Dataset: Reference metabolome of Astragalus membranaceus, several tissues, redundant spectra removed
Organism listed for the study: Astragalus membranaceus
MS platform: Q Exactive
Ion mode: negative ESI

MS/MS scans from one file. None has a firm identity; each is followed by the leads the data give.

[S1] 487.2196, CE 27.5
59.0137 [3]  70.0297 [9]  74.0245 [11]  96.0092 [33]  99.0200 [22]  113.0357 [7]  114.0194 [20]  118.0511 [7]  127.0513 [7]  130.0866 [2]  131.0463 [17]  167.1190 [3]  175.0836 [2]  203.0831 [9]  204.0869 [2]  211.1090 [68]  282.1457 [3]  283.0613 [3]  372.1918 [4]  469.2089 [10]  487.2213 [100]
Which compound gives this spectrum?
Ion formula probably C24H31N4O7-.
Annotated peaks: 487.2213 C24H31N4O7- precursor; 469.2089 C24H29N4O6- loss of H2O; 282.1457 C13H20N3O4-; 211.1090 C10H15N2O3-; 203.0831 C11H11N2O2-; 167.1190 C9H15N2O-; 131.0463 C4H7N2O3-; 127.0513 C5H7N2O2-; 118.0511 C4H8NO3-; 114.0194 C4H4NO3-; 113.0357 C4H5N2O2-; 99.0200 C3H3N2O2-; 96.0092 C4H2NO2-; 74.0245 C2H4NO2-; 70.0297 C3H4NO-; 59.0137 C2H3O2-

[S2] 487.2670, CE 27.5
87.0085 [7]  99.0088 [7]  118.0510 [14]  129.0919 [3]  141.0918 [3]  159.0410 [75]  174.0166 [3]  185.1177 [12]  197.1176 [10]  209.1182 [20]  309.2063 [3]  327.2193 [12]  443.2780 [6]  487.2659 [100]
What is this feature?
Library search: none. No confident formula. Low-mass fragments fit 118.0510 C4H8NO3-, 99.0088 C4H3O3-, 87.0085 C3H3O3-.

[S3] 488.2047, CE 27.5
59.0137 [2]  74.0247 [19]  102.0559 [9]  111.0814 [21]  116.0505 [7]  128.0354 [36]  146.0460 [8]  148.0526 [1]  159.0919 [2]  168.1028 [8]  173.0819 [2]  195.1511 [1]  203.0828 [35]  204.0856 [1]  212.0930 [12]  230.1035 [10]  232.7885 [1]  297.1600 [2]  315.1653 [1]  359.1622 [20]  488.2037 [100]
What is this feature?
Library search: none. No confident formula. Mass differences fit C5H7NO3 to 359.1622. Low-mass fragments fit 128.0354 C5H6NO3-, 116.0505 C8H6N-, 111.0814 C7H11O-, 102.0559 C4H8NO2-, 74.0247 C2H4NO2-, 59.0137 C2H3O2-.

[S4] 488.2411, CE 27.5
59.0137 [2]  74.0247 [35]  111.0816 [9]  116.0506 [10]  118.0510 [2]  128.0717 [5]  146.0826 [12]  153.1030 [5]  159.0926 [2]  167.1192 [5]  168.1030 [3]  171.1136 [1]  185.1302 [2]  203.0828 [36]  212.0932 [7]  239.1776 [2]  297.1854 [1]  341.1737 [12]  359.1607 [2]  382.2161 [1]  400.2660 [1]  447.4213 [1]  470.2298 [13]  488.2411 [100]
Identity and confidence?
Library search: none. Ranked ion formulas (unconfirmed): C25H34N3O7- (93% of fragment height). Low-mass fragments fit 167.1192 C9H15N2O-, 146.0826 C6H12NO3-, 128.0717 C6H10NO2-, 118.0510 C4H8NO3-, 116.0506 C8H6N-, 111.0816 C7H11O-, 74.0247 C2H4NO2-, 59.0137 C2H3O2-.

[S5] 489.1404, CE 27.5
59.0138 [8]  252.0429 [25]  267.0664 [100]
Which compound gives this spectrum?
Ion formula C24H25O11-; adduct and structure open.
Annotated peaks: 267.0664 C16H11O4-; 252.0429 C15H8O4-•; 59.0138 C2H3O2-
Possible structures for C22H22O9 [M+CH3COO]- (probability): Ononin, COc1ccc(-c2coc3cc(OC4OC(CO)C(O)C(O)C4O)ccc3c2=O)cc1: 22%; other: 78%

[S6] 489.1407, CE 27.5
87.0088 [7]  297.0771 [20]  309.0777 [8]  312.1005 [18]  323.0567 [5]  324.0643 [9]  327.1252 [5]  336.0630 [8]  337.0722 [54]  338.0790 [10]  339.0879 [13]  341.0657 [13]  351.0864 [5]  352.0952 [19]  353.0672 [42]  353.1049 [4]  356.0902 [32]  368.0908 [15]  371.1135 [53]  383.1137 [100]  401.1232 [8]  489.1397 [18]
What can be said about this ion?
Ion C24H25O11-, likely [M+HCOO]- of C23H24O9; structure open.
Annotated peaks: 489.1397 C24H25O11- precursor; 383.1137 C21H19O7-; 371.1135 C20H19O7-; 368.0908 C20H16O7-•; 356.0902 C19H16O7-•; 353.0672 C19H13O7-; 352.0952 C20H16O6-•; 339.0879 C19H15O6-; 338.0790 C19H14O6-•; 337.0722 C19H13O6-; 327.1252 C19H19O5-; 323.0567 C18H11O6-; 312.1005 C18H16O5-•; 309.0777 C18H13O5-; 297.0771 C17H13O5-; 87.0088 C3H3O3-

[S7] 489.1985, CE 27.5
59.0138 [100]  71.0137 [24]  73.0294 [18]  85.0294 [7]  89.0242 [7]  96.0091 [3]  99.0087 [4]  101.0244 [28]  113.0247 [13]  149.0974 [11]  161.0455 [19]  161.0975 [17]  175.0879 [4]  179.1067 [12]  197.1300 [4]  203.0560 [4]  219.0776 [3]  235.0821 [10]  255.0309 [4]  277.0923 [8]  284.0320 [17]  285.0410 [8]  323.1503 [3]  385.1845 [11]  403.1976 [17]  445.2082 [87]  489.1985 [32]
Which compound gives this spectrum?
Ion C22H33O12-, likely [M-H]- of C22H34O12; structure open.
Annotated peaks: 489.1985 C22H33O12- precursor; 445.2082 C21H33O10- loss of CO2; 403.1976 C19H31O9- loss of C3H2O3; 235.0821 C9H15O7-; 161.0975 C11H13O-; 161.0455 C6H9O5-; 149.0974 C10H13O-; 113.0247 C5H5O3-; 101.0244 C4H5O3-; 89.0242 C3H5O3-; 85.0294 C4H5O2-; 73.0294 C3H5O2-; 71.0137 C3H3O2-; 59.0138 C2H3O2-

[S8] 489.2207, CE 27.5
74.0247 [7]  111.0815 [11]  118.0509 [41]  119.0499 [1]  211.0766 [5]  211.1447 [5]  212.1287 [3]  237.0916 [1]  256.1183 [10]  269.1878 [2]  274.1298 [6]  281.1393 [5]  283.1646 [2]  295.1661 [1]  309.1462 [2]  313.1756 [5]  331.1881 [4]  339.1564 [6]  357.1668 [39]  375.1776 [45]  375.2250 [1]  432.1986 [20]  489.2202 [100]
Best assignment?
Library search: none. Ranked ion formulas (unconfirmed): C20H33N4O10- (96% of fragment height). Low-mass fragments fit 118.0509 C4H8NO3-, 111.0815 C7H11O-, 74.0247 C2H4NO2-.

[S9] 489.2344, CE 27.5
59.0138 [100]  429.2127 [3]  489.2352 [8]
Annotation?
Ion formula probably C23H37O11-.
Annotated peaks: 489.2352 C23H37O11- precursor; 59.0138 C2H3O2-

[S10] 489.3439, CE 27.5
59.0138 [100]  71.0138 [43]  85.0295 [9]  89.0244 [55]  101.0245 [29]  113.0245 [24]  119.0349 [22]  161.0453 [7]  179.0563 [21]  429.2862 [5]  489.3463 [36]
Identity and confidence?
Ion formula probably C26H49O8-.
Annotated peaks: 489.3463 C26H49O8- precursor; 429.2862 C23H41O7- loss of C3H8O; 179.0563 C6H11O6-; 161.0453 C6H9O5-; 119.0349 C4H7O4-; 113.0245 C5H5O3-; 101.0245 C4H5O3-; 89.0244 C3H5O3-; 85.0295 C4H5O2-; 71.0138 C3H3O2-; 59.0138 C2H3O2-

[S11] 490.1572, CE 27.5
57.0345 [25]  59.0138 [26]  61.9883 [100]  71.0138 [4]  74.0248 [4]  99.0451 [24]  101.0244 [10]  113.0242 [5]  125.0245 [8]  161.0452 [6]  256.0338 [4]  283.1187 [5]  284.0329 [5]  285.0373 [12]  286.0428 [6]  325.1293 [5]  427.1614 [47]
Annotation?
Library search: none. No confident formula. Low-mass fragments fit 125.0245 C6H5O3-, 101.0244 C4H5O3-, 99.0451 C5H7O2-, 59.0138 C2H3O2-, 57.0345 C3H5O-.

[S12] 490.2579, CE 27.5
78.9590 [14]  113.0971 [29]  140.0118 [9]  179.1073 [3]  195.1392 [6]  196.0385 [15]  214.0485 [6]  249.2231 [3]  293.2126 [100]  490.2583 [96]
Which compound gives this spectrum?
A weak lead: LPE 18:3;O, C23H42NO8P, [M-H]-.
Annotated peaks: 490.2583 C23H41NO8P- precursor; 293.2126 C18H29O3-; 214.0485 C5H13NO6P-; 196.0385 C5H11NO5P-; 195.1392 C12H19O2-; 140.0118 C2H7NO4P-; 113.0971 C7H13O-; 78.9590 O3P-

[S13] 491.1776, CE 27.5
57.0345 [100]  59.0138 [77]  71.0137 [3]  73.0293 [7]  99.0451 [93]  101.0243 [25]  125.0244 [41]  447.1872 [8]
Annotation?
Ion C21H31O13-, likely [M-H]- of C21H32O13; structure open.
Annotated peaks: 447.1872 C20H31O11- loss of CO2; 125.0244 C6H5O3-; 101.0243 C4H5O3-; 99.0451 C5H7O2-; 73.0293 C3H5O2-; 59.0138 C2H3O2-; 57.0345 C3H5O-

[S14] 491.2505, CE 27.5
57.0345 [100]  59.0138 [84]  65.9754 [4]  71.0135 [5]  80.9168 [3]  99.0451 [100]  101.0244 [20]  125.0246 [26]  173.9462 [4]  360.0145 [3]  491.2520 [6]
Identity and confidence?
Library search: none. Ranked ion formulas (unconfirmed): C23H39O11- (85% of fragment height); C24H35N4O7- (85% of fragment height). Under C23H39O11-: fragments: 125.0246 C6H5O3-, 101.0244 C4H5O3-, 99.0451 C5H7O2-, 71.0135 C3H3O2-, 59.0138 C2H3O2-, 57.0345 C3H5O-.

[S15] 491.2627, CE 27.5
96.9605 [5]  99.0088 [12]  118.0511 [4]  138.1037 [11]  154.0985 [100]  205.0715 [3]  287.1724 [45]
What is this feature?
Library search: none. Ranked ion formulas (unconfirmed): C23H35N6O6- (88% of fragment height). Low-mass fragments fit 154.0985 C7H12N3O-, 138.1037 C7H12N3-, 99.0088 C4H3O3-.
